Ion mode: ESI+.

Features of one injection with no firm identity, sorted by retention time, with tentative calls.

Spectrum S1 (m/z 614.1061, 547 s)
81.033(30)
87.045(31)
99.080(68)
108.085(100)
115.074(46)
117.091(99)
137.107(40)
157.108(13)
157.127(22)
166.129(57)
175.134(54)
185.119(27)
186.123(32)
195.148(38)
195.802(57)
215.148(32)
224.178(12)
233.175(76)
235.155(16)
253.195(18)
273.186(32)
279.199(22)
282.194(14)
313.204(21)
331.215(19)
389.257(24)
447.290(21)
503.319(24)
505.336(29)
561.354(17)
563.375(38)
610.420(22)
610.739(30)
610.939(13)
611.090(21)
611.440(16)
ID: Small ions: 157.108 C6H13N4O+, 137.107 C8H13N2+, 117.091 C6H13O2+.

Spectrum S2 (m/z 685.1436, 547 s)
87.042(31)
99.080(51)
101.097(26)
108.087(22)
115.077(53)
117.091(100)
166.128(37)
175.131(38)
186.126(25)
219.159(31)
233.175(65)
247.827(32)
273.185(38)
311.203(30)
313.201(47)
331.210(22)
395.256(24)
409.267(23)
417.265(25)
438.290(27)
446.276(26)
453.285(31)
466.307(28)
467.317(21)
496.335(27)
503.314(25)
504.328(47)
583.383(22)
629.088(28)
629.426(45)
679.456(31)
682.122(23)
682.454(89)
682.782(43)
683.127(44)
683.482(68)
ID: Small ions: 117.091 C6H13O2+, 101.097 C6H13O+.

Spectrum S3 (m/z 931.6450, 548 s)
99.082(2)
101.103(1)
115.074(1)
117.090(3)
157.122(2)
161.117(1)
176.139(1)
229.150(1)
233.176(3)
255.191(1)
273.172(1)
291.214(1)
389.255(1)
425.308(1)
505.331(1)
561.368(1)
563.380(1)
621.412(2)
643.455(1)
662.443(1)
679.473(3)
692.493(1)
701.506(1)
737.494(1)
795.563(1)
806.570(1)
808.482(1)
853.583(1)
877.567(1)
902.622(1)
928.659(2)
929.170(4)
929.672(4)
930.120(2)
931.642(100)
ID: Small ions: 161.117 C8H17O3+, 157.122 C9H17O2+.

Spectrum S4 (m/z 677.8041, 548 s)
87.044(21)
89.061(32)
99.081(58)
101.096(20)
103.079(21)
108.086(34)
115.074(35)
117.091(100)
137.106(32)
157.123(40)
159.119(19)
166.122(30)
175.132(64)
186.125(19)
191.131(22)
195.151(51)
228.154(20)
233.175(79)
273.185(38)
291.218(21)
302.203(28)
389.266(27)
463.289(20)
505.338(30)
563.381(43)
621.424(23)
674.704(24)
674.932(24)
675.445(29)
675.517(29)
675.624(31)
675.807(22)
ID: Small ions: 137.106 C8H13N2+, 117.091 C6H13O2+, 101.096 C6H13O+, 99.081 C6H11O+, 87.044 C4H7O2+.

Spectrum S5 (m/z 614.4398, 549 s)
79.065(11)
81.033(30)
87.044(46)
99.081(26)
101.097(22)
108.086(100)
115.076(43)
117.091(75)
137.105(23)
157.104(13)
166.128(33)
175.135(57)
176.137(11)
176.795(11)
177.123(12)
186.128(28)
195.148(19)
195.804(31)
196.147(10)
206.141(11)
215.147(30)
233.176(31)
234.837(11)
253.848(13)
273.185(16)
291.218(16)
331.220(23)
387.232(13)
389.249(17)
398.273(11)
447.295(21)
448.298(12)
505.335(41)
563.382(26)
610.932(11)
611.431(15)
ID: Small ions: 117.091 C6H13O2+, 115.076 C6H11O2+, 99.081 C6H11O+, 87.044 C4H7O2+.

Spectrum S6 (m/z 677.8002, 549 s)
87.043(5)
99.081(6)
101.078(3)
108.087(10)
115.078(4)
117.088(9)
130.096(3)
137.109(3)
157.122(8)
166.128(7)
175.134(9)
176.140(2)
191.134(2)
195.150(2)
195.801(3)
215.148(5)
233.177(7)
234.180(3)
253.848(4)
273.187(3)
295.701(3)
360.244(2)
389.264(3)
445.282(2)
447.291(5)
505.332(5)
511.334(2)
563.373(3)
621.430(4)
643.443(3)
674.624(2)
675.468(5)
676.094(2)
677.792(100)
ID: Small ions: 157.122 C9H17O2+, 99.081 C6H11O+, 87.043 C4H7O2+.

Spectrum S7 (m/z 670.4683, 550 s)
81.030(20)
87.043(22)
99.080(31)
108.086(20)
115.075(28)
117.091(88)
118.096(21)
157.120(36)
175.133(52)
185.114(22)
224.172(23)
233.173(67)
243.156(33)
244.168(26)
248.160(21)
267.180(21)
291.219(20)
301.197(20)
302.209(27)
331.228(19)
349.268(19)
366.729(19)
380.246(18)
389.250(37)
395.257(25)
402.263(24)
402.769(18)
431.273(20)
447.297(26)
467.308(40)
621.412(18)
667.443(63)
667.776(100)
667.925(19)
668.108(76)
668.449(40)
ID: Small ions: 117.091 C6H13O2+, 115.075 C6H11O2+.

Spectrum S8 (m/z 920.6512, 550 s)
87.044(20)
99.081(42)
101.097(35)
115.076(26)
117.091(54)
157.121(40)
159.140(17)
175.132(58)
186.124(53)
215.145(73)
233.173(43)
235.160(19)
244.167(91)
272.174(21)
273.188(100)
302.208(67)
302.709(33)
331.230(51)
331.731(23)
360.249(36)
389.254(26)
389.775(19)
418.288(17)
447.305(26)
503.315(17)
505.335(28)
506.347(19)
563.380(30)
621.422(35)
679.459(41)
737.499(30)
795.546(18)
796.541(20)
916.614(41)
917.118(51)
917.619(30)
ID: Small ions: 117.091 C6H13O2+, 115.076 C6H11O2+, 99.081 C6H11O+, 87.044 C4H7O2+.

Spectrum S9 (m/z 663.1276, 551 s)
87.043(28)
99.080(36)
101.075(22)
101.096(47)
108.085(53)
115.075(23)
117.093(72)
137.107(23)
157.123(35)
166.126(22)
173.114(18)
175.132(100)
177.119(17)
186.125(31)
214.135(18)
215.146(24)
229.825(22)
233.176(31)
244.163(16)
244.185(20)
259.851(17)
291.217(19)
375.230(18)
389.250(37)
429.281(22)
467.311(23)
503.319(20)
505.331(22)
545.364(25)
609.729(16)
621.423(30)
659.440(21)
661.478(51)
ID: Small ions: 137.107 C8H13N2+, 101.096 C6H13O+, 99.080 C6H11O+, 87.043 C4H7O2+.

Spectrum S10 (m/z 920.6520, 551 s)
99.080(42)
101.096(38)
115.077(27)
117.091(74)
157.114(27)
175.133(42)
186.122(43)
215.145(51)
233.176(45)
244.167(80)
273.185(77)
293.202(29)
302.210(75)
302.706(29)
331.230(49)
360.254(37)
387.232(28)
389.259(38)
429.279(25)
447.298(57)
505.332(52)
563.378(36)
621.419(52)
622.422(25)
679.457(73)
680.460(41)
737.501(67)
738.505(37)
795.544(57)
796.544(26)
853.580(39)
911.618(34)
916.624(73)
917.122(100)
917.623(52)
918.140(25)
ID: Small ions: 117.091 C6H13O2+, 101.096 C6H13O+, 99.080 C6H11O+.

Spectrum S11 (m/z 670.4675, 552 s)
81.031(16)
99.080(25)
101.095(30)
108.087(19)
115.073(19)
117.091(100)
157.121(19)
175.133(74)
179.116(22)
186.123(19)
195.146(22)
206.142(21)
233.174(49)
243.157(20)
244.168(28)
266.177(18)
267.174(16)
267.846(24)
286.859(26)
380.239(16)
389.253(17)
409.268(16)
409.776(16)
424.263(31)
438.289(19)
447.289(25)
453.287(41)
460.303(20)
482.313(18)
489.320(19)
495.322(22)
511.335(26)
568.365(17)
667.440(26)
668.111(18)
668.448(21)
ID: Small ions: 117.091 C6H13O2+, 99.080 C6H11O+.

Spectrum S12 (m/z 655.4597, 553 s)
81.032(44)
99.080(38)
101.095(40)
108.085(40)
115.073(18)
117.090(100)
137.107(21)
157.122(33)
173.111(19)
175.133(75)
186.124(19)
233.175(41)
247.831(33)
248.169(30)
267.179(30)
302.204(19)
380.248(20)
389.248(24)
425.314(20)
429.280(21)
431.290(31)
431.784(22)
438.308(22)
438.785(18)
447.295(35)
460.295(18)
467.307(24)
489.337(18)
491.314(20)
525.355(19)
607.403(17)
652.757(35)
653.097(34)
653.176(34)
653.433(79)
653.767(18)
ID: Small ions: 137.107 C8H13N2+.

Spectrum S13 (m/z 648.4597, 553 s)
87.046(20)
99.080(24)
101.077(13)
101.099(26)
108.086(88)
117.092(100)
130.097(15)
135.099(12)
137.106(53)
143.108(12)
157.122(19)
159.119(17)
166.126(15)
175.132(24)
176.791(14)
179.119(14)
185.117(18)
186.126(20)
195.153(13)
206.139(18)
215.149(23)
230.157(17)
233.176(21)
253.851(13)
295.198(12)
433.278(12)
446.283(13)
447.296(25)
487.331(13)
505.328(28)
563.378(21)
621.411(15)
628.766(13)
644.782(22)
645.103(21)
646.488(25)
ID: Small ions: 157.122 C9H17O2+, 137.106 C8H13N2+, 130.097 C5H12N3O+, 99.080 C6H11O+.

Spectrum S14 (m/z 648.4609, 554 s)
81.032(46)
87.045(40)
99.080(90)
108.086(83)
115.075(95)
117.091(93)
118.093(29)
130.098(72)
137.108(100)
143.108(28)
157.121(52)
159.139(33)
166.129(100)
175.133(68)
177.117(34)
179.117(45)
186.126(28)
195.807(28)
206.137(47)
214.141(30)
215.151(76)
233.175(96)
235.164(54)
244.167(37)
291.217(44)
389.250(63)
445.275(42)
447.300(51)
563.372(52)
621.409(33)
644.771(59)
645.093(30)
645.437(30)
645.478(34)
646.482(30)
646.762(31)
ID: Small ions: 117.091 C6H13O2+, 99.080 C6H11O+.

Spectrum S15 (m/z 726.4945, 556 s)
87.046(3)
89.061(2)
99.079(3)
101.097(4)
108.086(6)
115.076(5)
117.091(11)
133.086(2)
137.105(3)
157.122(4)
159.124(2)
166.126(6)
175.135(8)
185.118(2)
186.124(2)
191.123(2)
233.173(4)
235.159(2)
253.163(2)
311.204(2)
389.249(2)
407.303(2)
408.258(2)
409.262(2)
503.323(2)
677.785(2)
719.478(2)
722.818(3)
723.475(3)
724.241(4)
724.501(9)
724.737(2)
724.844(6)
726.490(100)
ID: Small ions: 159.124 C6H15N4O+, 157.122 C9H17O2+, 133.086 C6H13O3+, 117.091 C6H13O2+, 115.076 C6H11O2+, 101.097 C6H13O+. Commonly read as 133.086 (polyethylene glycol unit), though other structures fit.

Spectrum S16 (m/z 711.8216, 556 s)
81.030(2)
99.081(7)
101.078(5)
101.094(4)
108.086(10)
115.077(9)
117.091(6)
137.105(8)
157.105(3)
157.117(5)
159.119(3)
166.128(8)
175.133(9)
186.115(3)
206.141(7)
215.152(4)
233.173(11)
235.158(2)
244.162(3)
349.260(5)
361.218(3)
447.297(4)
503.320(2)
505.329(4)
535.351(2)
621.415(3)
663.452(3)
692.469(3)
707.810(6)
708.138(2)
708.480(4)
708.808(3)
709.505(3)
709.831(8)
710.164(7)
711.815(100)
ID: Small ions: 117.091 C6H13O2+, 99.081 C6H11O+.
